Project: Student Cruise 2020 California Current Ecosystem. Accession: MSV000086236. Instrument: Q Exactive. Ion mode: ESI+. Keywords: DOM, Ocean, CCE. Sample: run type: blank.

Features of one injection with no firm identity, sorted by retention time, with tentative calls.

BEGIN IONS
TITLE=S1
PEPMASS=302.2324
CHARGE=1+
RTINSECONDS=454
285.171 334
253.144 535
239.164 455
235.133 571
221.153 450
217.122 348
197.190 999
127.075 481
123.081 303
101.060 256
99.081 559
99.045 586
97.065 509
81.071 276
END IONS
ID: C16H32NO4+; most likely C16H28O4 as [M+NH4]+. No structure assigned. (p = 0.84).
Annotated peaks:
- 81.071 = C6H9+
- 97.065 = C6H9O+
- 99.045 = C5H7O2+
- 99.081 = C6H11O+
- 101.060 = C5H9O2+
- 123.081 = C8H11O+
- 127.075 = C7H11O2+
- 197.190 = C13H25O+
- 239.164 = C14H23O3+

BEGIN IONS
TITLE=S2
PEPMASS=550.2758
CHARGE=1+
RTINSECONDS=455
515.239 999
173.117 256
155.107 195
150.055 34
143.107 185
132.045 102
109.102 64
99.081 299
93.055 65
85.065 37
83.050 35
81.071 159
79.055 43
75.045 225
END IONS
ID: Low-mass fragments fit 155.107 C9H15O2+, 143.107 C8H15O2+, 109.102 C8H13+, 99.081 C6H11O+, 93.055 C3H9O3+, 81.071 C6H9+, 75.045 C3H7O2+. Ranked ion formulas (unconfirmed): C27H40N3O9+, score 0.34.

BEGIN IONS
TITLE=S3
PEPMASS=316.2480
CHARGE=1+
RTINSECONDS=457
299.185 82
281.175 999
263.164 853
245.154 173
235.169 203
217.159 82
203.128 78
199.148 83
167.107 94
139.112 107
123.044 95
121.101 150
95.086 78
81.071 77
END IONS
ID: Best ion formula, uncertain: C17H34NO4+. A better scan would help confirm this. Some main peaks are unassigned, so the spectrum may be mixed.

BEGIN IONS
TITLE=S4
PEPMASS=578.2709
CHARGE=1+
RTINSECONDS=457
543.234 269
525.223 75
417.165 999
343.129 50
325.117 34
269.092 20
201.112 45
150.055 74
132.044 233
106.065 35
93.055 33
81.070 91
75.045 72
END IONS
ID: Low-mass fragments fit 150.055 C8H8NO2+, 132.044 C8H6NO+, 81.070 C6H9+, 75.045 C3H7O2+.

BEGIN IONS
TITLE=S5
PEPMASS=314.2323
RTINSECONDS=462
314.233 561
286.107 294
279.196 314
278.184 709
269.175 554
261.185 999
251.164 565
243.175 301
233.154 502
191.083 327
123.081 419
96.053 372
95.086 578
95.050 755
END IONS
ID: C17H32NO4+; most likely C17H28O4 as [M+NH4]+. No structure assigned. (p = 0.83).
Annotated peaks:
- 95.050 = C6H7O+
- 95.086 = C7H11+
- 123.081 = C8H11O+
- 233.154 = C15H21O2+
- 243.175 = C17H23O+
- 251.164 = C15H23O3+
- 261.185 = C17H25O2+
- 269.175 = C15H25O4+
- 279.196 = C17H27O3+
- 314.233 = precursor

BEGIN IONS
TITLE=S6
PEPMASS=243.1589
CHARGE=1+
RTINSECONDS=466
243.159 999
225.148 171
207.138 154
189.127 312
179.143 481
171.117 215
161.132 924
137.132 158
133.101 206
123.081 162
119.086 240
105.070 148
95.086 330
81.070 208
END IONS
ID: C13H23O4+; most likely C13H22O4 as [M+H]+. No structure assigned. (p = 0.97).
Annotated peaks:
- 81.070 = C6H9+
- 95.086 = C7H11+
- 105.070 = C8H9+
- 119.086 = C9H11+
- 123.081 = C8H11O+
- 133.101 = C10H13+
- 137.132 = C10H17+
- 161.132 = C12H17+
- 171.117 = C13H15+
- 179.143 = C12H19O+
- 189.127 = C13H17O+
- 207.138 = C13H19O2+
- 225.148 = C13H21O3+
- 243.159 = precursor

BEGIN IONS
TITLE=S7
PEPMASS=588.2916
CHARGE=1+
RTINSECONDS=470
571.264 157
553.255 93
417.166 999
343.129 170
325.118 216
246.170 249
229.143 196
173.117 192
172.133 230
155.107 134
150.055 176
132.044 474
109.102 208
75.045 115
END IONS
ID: Low-mass fragments fit 173.117 C9H17O3+, 172.133 C9H18NO2+, 155.107 C9H15O2+, 150.055 C8H8NO2+, 132.044 C8H6NO+, 109.102 C8H13+, 75.045 C3H7O2+.

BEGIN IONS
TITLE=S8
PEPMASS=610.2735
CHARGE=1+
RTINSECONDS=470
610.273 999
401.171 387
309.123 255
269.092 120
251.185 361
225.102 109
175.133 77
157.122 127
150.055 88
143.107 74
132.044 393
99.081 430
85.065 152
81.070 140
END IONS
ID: Low-mass fragments fit 157.122 C9H17O2+, 143.107 C8H15O2+, 132.044 C8H6NO+, 99.081 C6H11O+, 85.065 C5H9O+, 81.070 C6H9+.

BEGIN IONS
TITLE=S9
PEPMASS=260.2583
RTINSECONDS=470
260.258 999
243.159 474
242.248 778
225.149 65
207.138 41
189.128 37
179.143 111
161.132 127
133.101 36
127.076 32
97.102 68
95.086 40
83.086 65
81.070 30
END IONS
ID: Best ion formula, uncertain: C15H34NO2+. (p = 0.56).
Annotated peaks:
- 83.086 = C6H11+
- 95.086 = C7H11+
- 97.102 = C7H13+
- 242.248 = C15H32NO+
- 260.258 = precursor

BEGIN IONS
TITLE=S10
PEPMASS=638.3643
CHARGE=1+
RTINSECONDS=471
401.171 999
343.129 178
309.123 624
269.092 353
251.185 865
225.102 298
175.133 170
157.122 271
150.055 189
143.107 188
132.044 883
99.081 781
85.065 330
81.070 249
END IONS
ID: Low-mass fragments fit 157.122 C9H17O2+, 150.055 C8H8NO2+, 143.107 C8H15O2+, 132.044 C8H6NO+, 99.081 C6H11O+, 85.065 C5H9O+, 81.070 C6H9+.

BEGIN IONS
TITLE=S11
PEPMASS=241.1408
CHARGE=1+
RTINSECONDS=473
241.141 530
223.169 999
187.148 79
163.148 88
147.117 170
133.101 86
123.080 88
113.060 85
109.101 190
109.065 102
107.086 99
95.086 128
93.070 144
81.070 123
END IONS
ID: No confident match or formula.

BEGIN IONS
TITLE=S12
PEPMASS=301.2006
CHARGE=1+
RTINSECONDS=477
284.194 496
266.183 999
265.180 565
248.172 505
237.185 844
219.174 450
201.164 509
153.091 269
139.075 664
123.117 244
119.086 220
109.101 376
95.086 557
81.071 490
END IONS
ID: C16H29O5+; most likely C16H28O5 as [M+H]+. No structure assigned. (p = 0.94).
Structure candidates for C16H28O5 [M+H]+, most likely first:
- O=C(O)CCCCCCCC(=O)CCCCCCC(=O)O (in silico), p=0.11
- none of these, p=0.89
Annotated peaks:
- 81.071 = C6H9+
- 95.086 = C7H11+
- 109.101 = C8H13+
- 119.086 = C9H11+
- 123.117 = C9H15+
- 139.075 = C8H11O2+
- 153.091 = C9H13O2+
- 201.164 = C15H21+
- 219.174 = C15H23O+
- 237.185 = C15H25O2+
- 265.180 = C16H25O3+

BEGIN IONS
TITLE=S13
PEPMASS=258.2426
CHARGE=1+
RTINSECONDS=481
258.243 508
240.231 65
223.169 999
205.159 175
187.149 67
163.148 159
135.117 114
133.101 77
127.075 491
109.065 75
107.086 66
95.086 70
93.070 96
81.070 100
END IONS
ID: Composition C15H32NO2+; not identified further.

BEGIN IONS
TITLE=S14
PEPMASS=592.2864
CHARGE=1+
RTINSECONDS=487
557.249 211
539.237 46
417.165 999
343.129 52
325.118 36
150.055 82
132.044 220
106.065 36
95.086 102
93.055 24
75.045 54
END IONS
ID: Low-mass fragments fit 150.055 C8H8NO2+, 132.044 C8H6NO+, 95.086 C7H11+, 75.045 C3H7O2+.

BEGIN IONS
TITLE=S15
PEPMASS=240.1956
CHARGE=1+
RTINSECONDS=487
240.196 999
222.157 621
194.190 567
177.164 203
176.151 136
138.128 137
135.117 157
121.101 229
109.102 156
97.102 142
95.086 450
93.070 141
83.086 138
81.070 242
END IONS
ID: Composition C14H26NO2+; not identified further. (p = 1.00).
Structure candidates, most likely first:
- 14-amino-14-oxotetradecanoic acid, NC(=O)CCCCCCCCCCCCC(=O)O as [M+H-H2O]+ (in silico), p=0.11
- azacyclopentadecane-2,15-dione, O=C1CCCCCCCCCCCCC(=O)N1 as [M+H]+, p=0.09
- 13-cyanotridecanoic acid, N#CCCCCCCCCCCCCC(=O)O as [M+H]+, p=0.05
- none of these, p=0.75
Annotated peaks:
- 81.070 = C6H9+
- 83.086 = C6H11+
- 93.070 = C7H9+
- 95.086 = C7H11+
- 97.102 = C7H13+
- 109.102 = C8H13+
- 135.117 = C10H15+
- 138.128 = C9H16N+
- 177.164 = C13H21+
- 194.190 = C13H24N+
- 240.196 = precursor

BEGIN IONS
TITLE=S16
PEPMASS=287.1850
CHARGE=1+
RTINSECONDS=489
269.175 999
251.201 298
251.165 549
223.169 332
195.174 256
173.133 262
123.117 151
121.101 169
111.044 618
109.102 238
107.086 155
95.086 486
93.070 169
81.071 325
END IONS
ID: Tentatively 4-oxopentadecanedioic acid, O=C(O)CCCCCCCCCCC(=O)CCC(=O)O or a related isomer (C15H26O5, [M+H]+). (p = 0.51).
Structure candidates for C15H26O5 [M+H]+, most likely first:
- 4-oxopentadecanedioic acid, O=C(O)CCCCCCCCCCC(=O)CCC(=O)O, p=0.33
- none of these, p=0.67
Annotated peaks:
- 81.071 = C6H9+
- 93.070 = C7H9+
- 95.086 = C7H11+
- 107.086 = C8H11+
- 109.102 = C8H13+
- 111.044 = C6H7O2+
- 123.117 = C9H15+
- 173.133 = C13H17+
- 195.174 = C13H23O+
- 251.165 = C15H23O3+
- 269.175 = C15H25O4+

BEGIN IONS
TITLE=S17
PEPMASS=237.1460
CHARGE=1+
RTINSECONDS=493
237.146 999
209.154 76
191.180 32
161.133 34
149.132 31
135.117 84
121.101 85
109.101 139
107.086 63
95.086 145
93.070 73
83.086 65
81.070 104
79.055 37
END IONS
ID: C12H22NaO3+; most likely C12H22O3 as [M+Na]+. No structure assigned. (p = 0.76).
Annotated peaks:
- 79.055 = C6H7+
- 81.070 = C6H9+
- 83.086 = C6H11+
- 93.070 = C7H9+
- 95.086 = C7H11+
- 107.086 = C8H11+
- 109.101 = C8H13+
- 135.117 = C10H15+
- 149.132 = C11H17+
- 161.133 = C12H17+
- 237.146 = precursor

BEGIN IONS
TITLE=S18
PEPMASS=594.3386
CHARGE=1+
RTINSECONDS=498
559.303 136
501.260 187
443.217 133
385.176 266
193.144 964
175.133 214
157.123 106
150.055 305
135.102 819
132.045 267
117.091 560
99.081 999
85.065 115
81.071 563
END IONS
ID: Mass differences fit H2O + NH3 to 559.303. Ranked ion formulas (unconfirmed): C30H48N3O9+, score 0.81. If C30H48N3O9+: fragment formulas: 559.303 C30H43N2O8+, 501.260 C27H37N2O7+, 193.144 C9H21O4+, 175.133 C9H19O3+, 157.123 C9H17O2+, 150.055 C8H8NO2+, 135.102 C6H15O3+, 132.045 C8H6NO+, 117.091 C6H13O2+, 99.081 C6H11O+, 85.065 C5H9O+, 81.071 C6H9+.

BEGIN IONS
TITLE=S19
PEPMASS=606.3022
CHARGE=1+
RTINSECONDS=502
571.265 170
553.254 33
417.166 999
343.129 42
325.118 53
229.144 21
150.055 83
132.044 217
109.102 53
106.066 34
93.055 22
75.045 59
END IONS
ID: Low-mass fragments fit 150.055 C8H8NO2+, 132.044 C8H6NO+, 109.102 C8H13+, 75.045 C3H7O2+.

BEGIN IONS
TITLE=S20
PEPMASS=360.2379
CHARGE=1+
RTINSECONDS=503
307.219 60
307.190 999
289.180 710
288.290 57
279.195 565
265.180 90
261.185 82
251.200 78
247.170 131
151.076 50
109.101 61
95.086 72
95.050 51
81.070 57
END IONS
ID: C18H34NO6+; most likely C18H30O6 as [M+NH4]+. No structure assigned. (p = 0.98).
Annotated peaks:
- 81.070 = C6H9+
- 95.050 = C6H7O+
- 95.086 = C7H11+
- 109.101 = C8H13+
- 151.076 = C9H11O2+
- 247.170 = C16H23O2+
- 261.185 = C17H25O2+
- 265.180 = C16H25O3+
- 279.195 = C17H27O3+
- 289.180 = C18H25O3+

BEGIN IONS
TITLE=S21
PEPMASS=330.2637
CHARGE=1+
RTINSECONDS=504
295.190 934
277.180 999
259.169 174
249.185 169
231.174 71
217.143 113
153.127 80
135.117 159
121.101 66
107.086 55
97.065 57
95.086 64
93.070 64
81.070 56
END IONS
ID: Best ion formula, uncertain: C18H36NO4+. A better scan would help confirm this. Some main peaks are unassigned, so the spectrum may be mixed.

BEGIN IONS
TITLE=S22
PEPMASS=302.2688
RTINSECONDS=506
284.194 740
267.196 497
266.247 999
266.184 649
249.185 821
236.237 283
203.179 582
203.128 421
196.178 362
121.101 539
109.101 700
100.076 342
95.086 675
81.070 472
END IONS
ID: Best ion formula, uncertain: C17H36NO3+. (p = 0.83).
Annotated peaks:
- 81.070 = C6H9+
- 95.086 = C7H11+
- 100.076 = C5H10NO+
- 109.101 = C8H13+
- 203.179 = C15H23+
- 236.237 = C16H30N+

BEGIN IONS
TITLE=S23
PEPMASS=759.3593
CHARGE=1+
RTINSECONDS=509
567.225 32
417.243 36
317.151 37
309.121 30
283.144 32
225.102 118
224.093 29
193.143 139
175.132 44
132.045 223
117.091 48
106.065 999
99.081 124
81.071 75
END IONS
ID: Low-mass fragments fit 106.065 C7H8N+, 99.081 C6H11O+, 81.071 C6H9+.

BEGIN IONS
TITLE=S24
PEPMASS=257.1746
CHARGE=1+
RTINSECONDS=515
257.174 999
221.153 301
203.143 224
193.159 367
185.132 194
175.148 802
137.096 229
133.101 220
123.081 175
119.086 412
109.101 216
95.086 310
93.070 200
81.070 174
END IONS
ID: Tentatively the lipid FA 14:2;O2 (C14H24O4, [M+H]+). (p = 0.66).
Annotated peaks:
- 81.070 = C6H9+
- 93.070 = C7H9+
- 95.086 = C7H11+
- 109.101 = C8H13+
- 119.086 = C9H11+
- 123.081 = C8H11O+
- 133.101 = C10H13+
- 137.096 = C9H13O+
- 175.148 = C13H19+
- 185.132 = C14H17+
- 193.159 = C13H21O+
- 203.143 = C14H19O+
- 221.153 = C14H21O2+
- 257.174 = precursor

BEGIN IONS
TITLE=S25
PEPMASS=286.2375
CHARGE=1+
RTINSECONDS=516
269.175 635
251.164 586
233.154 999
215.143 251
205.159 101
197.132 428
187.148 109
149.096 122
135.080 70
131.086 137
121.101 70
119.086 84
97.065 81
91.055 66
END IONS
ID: Composition C16H32NO3+; not identified further. A better scan would help confirm this. Some main peaks are unassigned, so the spectrum may be mixed.

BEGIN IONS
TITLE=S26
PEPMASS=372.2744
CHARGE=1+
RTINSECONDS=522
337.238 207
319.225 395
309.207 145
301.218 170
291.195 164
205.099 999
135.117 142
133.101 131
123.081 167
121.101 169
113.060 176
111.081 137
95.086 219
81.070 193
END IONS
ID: Best ion formula, uncertain: C20H38NO5+. (p = 0.85).
Annotated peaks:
- 81.070 = C6H9+
- 95.086 = C7H11+
- 111.081 = C7H11O+
- 113.060 = C6H9O2+
- 123.081 = C8H11O+
- 133.101 = C10H13+
- 135.117 = C10H15+
- 301.218 = C20H29O2+
- 309.207 = C18H29O4+
- 337.238 = C20H33O4+

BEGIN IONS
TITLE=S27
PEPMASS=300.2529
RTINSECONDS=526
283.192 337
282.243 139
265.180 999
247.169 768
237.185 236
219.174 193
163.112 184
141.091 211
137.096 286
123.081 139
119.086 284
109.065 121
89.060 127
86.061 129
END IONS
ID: Best ion formula, uncertain: C17H34NO3+. May be an in-source fragment.

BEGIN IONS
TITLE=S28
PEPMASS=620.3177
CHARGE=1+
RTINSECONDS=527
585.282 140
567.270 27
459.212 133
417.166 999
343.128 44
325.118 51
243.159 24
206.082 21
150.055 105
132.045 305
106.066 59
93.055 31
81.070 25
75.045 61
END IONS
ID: C31H46N3O10+; most likely C31H42N2O10 as [M+NH4]+. No structure assigned. Likely class: Benzene and substituted derivatives. (p = 0.88).
Annotated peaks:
- 75.045 = C3H7O2+
- 106.066 = C7H8N+
- 132.045 = C8H6NO+
- 150.055 = C8H8NO2+
- 417.166 = C21H25N2O7+
- 459.212 = C21H33NO10+•
- 585.282 = C31H41N2O9+

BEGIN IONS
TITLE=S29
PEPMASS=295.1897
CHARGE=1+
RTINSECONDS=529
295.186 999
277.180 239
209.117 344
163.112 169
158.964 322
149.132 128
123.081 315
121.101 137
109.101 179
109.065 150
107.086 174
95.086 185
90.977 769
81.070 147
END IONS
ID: Mass differences fit H2O to 277.180, C6H10O4 to 149.132. Low-mass fragments fit 163.112 C11H15O+, 123.081 C8H11O+, 109.101 C8H13+, 109.065 C7H9O+, 107.086 C8H11+, 95.086 C7H11+, 81.070 C6H9+.
